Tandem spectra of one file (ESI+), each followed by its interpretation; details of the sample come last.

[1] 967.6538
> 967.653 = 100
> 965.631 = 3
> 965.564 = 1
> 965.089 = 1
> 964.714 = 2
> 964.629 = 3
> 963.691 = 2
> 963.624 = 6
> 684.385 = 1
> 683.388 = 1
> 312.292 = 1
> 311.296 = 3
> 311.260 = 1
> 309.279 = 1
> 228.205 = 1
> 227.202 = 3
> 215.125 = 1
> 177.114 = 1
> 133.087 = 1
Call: Best ion formula, uncertain: C48H96NaO17+. Another ion of the same compound would help confirm this. RT 7.8 min.

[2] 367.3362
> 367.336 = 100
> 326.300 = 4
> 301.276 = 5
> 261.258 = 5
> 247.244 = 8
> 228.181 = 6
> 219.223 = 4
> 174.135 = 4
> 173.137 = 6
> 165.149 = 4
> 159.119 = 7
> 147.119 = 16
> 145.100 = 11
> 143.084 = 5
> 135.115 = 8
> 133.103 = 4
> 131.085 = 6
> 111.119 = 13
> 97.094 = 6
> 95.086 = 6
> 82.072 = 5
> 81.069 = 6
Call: Best ion formula, uncertain: C27H43+. RT 7.8 min.

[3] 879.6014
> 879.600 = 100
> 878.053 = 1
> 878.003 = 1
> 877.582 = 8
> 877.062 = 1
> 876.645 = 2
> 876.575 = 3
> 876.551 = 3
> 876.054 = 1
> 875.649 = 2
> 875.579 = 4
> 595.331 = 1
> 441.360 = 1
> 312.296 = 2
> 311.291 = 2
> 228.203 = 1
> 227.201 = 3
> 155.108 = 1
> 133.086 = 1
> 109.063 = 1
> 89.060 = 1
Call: Best ion formula, uncertain: C44H88NaO15+. Another ion of the same compound would help confirm this. RT 7.8 min.

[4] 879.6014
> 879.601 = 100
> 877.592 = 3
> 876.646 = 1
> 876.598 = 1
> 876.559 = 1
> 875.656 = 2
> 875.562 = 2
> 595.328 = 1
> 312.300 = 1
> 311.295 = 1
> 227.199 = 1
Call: Best ion formula, uncertain: C44H88NaO15+. Another ion of the same compound would help confirm this. RT 7.8 min.

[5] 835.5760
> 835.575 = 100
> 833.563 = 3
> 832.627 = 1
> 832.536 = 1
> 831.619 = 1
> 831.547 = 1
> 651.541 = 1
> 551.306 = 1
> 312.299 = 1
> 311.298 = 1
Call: Best ion formula, uncertain: C42H84NaO14+. Another ion of the same compound would help confirm this. RT 7.8 min.

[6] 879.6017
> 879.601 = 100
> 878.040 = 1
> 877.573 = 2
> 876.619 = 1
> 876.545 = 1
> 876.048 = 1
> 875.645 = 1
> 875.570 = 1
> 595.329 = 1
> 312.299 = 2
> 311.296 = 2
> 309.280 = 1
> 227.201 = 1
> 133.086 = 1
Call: Best ion formula, uncertain: C44H88NaO15+. Another ion of the same compound would help confirm this. RT 7.8 min.

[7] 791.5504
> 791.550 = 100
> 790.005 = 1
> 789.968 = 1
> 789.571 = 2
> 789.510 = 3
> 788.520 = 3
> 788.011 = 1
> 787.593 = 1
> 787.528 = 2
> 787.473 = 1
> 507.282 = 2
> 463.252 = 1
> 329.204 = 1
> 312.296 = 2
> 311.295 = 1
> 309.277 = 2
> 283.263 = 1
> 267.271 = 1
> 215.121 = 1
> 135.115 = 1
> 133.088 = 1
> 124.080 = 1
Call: Best ion formula, uncertain: C41H80N2O10P+. This scan alone may not settle the call. RT 7.8 min.

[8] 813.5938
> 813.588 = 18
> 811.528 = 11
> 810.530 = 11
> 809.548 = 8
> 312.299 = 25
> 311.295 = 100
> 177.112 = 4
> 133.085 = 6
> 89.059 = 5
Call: Tentatively CCCCCCCCCCCCCCCCCC(=O)OCCOCCOCCOCCOCCOCCOCCOCCOCCOCCOCCOCCO or a related isomer (C42H84O14, [M+H]+). RT 7.8 min.
Chance of each structure for C42H84O14 [M+H]+: 0.58 CCCCCCCCCCCCCCCCCC(=O)OCCOCCOCCOCCOCCOCCOCCOCCOCCOCCOCCOCCO; 0.03 CCCCCCCCC(CCCCCCCC)C(=O)OCCOCCOCCOCCOCCOCCOCCOCCOCCOCCOCCOCCO; 0.39 other
Peak formulas, by exact mass: m/z 89.059 C4H9O2+; m/z 133.085 C6H13O3+; m/z 177.112 C8H17O4+; m/z 311.295 C20H39O2+; m/z 813.588 C42H85O14+ (precursor)

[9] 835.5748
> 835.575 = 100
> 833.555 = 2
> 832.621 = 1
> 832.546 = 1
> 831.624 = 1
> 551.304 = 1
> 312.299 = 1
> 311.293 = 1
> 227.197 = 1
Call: Best ion formula, uncertain: C42H84NaO14+. Another ion of the same compound would help confirm this. RT 7.8 min.

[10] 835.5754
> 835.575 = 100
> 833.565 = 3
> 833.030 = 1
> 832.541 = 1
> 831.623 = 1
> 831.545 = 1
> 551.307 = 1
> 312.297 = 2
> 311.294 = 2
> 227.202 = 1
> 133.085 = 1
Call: Best ion formula, uncertain: C42H84NaO14+. Another ion of the same compound would help confirm this. RT 7.8 min.

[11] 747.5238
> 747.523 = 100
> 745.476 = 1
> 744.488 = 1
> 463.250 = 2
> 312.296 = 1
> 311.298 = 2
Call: Best ion formula, uncertain: C38H76NaO12+. This scan alone may not settle the call. RT 7.8 min.

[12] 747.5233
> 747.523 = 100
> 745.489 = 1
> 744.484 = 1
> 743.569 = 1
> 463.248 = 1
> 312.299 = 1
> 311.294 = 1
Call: Best ion formula, uncertain: C38H76NaO12+. This scan alone may not settle the call. RT 7.9 min.

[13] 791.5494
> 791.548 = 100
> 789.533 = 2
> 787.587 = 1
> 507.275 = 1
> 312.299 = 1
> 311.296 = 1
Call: Composition C40H80NaO13+; not identified further. Another ion of the same compound would help confirm this. RT 7.9 min.

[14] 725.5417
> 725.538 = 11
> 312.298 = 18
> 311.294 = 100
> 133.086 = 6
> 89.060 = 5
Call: Tentatively CCCCCCCCCCCCCCCCCC(=O)OCCOCCOCCOCCOCCOCCOCCOCCOCCOCCO or a related isomer (C38H76O12, [M+H]+). RT 7.9 min.
Chance of each structure for C38H76O12 [M+H]+: 0.58 CCCCCCCCCCCCCCCCCC(=O)OCCOCCOCCOCCOCCOCCOCCOCCOCCOCCO; 0.42 other
Peak formulas, by exact mass: m/z 89.060 C4H9O2+; m/z 133.086 C6H13O3+; m/z 311.294 C20H39O2+; m/z 725.538 C38H77O12+ (precursor)

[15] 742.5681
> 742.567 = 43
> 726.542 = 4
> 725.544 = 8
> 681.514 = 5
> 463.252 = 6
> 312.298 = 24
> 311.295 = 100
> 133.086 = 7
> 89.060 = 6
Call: Best ion formula, uncertain: C38H80NO12+. Another ion of the same compound would help confirm this. RT 7.9 min.
Peak formulas, by exact mass: m/z 89.060 C4H9O2+; m/z 133.086 C6H13O3+; m/z 311.295 C20H39O2+; m/z 681.514 C36H73O11+; m/z 742.567 C38H80NO12+ (precursor)

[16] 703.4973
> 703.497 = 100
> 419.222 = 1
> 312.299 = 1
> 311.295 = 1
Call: Best ion formula, uncertain: C36H72NaO11+. This scan alone may not settle the call. RT 7.9 min.

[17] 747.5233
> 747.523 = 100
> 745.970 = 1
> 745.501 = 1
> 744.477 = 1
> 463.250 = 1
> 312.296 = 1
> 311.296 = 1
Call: Best ion formula, uncertain: C38H76NaO12+. This scan alone may not settle the call. RT 7.9 min.

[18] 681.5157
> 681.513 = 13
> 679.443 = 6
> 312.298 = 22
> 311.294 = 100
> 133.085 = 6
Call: Tentatively CCCCCCCCCCCCCCCCCC(=O)OCCOCCOCCOCCOCCOCCOCCOCCOCCO or a related isomer (C36H72O11, [M+H]+). RT 7.9 min.
Chance of each structure for C36H72O11 [M+H]+: 0.66 CCCCCCCCCCCCCCCCCC(=O)OCCOCCOCCOCCOCCOCCOCCOCCOCCO; 0.34 other
Peak formulas, by exact mass: m/z 133.085 C6H13O3+; m/z 311.294 C20H39O2+; m/z 681.513 C36H73O11+ (precursor)

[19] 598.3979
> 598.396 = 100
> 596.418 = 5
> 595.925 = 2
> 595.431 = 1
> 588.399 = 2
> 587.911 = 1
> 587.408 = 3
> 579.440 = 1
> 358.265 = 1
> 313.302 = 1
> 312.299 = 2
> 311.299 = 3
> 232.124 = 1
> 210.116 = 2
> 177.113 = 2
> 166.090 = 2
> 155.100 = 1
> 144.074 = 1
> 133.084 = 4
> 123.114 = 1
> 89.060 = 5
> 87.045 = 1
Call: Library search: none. No confident formula. Fragments with one fitting formula: 89.060 C4H9O2+, 87.045 C4H7O2+. Possible markers: 89.060 (polyethylene glycol unit). RT 8.0 min.

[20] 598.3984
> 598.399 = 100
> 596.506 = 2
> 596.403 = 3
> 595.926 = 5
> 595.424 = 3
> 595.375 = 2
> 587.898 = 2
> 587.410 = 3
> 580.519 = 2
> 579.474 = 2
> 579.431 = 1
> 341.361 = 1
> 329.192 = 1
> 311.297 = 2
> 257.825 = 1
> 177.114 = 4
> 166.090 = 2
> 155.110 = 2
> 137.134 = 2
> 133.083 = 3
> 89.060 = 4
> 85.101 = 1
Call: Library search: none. No confident formula. Fragments with one fitting formula: 89.060 C4H9O2+, 85.101 C6H13+. Possible markers: 89.060 (polyethylene glycol unit). RT 8.0 min.

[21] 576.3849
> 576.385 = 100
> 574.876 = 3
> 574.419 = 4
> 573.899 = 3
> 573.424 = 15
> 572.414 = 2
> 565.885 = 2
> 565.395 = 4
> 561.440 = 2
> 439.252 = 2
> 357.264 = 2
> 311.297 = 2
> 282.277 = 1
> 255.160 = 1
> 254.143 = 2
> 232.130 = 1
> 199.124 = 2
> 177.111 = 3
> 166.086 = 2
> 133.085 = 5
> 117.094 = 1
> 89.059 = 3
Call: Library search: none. No confident formula. Fragments with one fitting formula: 166.086 C9H12NO2+. RT 8.1 min.

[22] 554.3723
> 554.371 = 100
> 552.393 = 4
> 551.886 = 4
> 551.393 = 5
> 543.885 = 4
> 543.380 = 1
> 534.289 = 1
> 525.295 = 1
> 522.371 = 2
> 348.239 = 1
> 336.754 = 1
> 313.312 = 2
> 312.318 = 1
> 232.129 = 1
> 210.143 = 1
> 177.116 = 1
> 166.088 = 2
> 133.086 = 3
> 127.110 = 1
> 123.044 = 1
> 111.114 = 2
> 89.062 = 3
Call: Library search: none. No confident formula. Fragments with one fitting formula: 133.086 C6H13O3+, 123.044 C7H7O2+. Possible markers: 133.086 (polyethylene glycol unit). RT 8.1 min.
